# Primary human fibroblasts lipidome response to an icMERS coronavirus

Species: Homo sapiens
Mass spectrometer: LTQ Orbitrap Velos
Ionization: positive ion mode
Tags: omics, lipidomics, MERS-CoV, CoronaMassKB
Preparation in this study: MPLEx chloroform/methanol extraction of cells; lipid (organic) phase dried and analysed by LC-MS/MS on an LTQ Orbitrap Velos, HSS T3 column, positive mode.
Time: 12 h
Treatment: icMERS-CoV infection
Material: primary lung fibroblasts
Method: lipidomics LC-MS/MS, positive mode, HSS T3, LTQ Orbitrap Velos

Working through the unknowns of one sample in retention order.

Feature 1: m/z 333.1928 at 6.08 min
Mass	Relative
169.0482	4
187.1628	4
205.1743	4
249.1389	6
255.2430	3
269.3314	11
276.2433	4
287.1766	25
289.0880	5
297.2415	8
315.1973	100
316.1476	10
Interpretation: Composition C17H25N4O3+; not identified further. A better scan would help confirm this. Some main peaks are unassigned, so the spectrum may be mixed.

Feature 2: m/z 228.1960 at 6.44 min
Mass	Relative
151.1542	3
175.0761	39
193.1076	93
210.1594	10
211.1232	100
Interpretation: Composition C13H26NO2+; not identified further. A better scan would help confirm this. Some main peaks are unassigned, so the spectrum may be mixed.

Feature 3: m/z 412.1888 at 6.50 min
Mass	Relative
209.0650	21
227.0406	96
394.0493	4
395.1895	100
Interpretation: Composition C21H31ClNO5+; not identified further. A better scan would help confirm this. Some main peaks are unassigned, so the spectrum may be mixed.

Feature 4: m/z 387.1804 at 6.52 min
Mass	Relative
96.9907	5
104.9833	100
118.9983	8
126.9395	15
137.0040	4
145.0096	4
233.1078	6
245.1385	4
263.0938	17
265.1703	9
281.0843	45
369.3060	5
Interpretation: Tentative composition C22H27O6+. A better scan would help confirm this.

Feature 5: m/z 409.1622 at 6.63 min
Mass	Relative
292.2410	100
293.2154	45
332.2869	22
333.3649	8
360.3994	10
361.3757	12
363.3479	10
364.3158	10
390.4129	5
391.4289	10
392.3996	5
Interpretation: Tentative composition C22H26NaO6+. This ion alone may not settle the call. Some main peaks are unassigned, so the spectrum may be mixed.

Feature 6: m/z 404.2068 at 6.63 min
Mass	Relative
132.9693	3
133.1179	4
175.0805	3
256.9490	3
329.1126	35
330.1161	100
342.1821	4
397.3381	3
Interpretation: Tentative composition C22H30NO6+. A better scan would help confirm this. Some main peaks are unassigned, so the spectrum may be mixed.

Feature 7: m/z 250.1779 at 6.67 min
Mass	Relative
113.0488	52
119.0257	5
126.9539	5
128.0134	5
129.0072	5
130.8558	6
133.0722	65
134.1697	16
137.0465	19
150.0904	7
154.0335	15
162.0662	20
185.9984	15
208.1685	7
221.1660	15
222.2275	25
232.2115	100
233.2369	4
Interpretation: Tentative composition C13H25NNaO2+. This ion alone may not settle the call. Some main peaks are unassigned, so the spectrum may be mixed.

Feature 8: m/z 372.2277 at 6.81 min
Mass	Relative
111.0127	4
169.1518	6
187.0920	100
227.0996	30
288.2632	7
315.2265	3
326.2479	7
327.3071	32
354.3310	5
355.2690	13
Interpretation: Tentative composition C21H30N3O3+. A better scan would help confirm this. Some main peaks are unassigned, so the spectrum may be mixed.

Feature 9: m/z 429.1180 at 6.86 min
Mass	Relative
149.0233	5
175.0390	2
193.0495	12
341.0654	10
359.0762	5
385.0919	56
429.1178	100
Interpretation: Ion C22H21O9+, likely [M+H]+ of C22H20O9; structure open. Likely class: Carboxylic acids and derivatives. (p = 0.83).
Possible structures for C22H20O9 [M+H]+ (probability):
27% O=C1OCCOCCOC(=O)c2cccc(c2)C(=O)OCCOC(=O)c2cccc1c2
27% O=C1OCCOCCOC(=O)c2ccc(cc2)C(=O)OCCOC(=O)c2ccc1cc2
46% something else
Peak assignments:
149.0233 C8H5O3+
193.0495 C10H9O4+
341.0654 C18H13O7+ loss of C4H8O2
359.0762 C18H15O8+ loss of C4H6O
385.0919 C20H17O8+ loss of C2H4O
429.1178 C22H21O9+ (precursor)

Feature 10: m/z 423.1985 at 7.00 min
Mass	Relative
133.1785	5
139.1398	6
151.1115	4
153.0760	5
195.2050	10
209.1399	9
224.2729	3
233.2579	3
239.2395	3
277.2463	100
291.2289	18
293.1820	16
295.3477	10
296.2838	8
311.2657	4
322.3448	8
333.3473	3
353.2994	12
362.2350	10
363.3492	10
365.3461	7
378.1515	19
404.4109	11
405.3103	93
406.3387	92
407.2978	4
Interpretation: Composition C20H32NaO8+; not identified further. This ion alone may not settle the call. Some main peaks are unassigned, so the spectrum may be mixed.

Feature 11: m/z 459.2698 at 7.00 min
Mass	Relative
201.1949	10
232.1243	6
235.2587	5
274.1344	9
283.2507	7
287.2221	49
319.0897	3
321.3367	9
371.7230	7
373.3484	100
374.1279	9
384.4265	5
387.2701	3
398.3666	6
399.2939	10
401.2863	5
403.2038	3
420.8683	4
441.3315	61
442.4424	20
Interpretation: Composition C22H39N2O8+; not identified further. This ion alone may not settle the call. Some main peaks are unassigned, so the spectrum may be mixed.

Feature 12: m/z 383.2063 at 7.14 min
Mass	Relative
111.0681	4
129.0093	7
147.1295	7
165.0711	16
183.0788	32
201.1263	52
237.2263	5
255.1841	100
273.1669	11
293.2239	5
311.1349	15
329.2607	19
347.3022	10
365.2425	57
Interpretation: Tentative composition C20H31O7+. A better scan would help confirm this. Some main peaks are unassigned, so the spectrum may be mixed.

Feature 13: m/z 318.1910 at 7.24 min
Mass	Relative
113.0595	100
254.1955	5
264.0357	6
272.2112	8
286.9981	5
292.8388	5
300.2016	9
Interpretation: Tentative composition C15H28NO6+. A better scan would help confirm this. (p = 0.81).
Peak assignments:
113.0595 C6H9O2+

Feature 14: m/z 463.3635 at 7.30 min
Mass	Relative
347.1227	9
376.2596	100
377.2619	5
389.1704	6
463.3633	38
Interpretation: Formula candidates: C26H47N4O3+ (47% of fragment height).

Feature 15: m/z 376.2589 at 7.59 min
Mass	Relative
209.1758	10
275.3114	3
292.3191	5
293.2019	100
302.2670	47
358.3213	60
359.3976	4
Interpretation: Tentative composition C21H34N3O3+. This ion alone may not settle the call.

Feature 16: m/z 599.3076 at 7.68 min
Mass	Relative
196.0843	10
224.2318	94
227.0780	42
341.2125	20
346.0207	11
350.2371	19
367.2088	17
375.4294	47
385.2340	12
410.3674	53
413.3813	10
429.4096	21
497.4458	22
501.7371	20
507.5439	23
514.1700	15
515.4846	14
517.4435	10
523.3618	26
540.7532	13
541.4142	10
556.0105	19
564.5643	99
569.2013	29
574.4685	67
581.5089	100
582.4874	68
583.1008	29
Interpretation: Tentative composition C31H43N4O8+. This ion alone may not settle the call. Some main peaks are unassigned, so the spectrum may be mixed.

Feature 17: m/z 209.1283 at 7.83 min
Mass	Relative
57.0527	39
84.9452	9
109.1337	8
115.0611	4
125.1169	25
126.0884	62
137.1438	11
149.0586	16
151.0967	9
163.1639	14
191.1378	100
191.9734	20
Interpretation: Tentative composition C11H17N2O2+. Some main peaks are unassigned, so the spectrum may be mixed.

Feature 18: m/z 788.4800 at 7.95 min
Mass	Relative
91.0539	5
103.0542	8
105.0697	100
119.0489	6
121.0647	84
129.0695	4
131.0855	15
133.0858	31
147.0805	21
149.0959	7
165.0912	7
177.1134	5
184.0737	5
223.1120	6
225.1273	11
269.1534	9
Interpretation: Ion C40H70NO14+, likely [M+NH4]+ of C40H66O14; structure open. (p = 0.80).
Peak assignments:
91.0539 C7H7+
103.0542 C8H7+
105.0697 C8H9+
119.0489 C8H7O+
121.0647 C8H9O+
131.0855 C10H11+
133.0858 C6H13O3+
147.0805 C10H11O+
149.0959 C10H13O+
165.0912 C10H13O2+
223.1120 C16H15O+
225.1273 C16H17O+
269.1534 C18H21O2+

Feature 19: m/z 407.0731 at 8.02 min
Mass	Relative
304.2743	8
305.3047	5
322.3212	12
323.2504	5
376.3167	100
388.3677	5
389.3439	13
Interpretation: Tentative composition C20H16NaO8+. This ion alone may not settle the call. Some main peaks are unassigned, so the spectrum may be mixed.
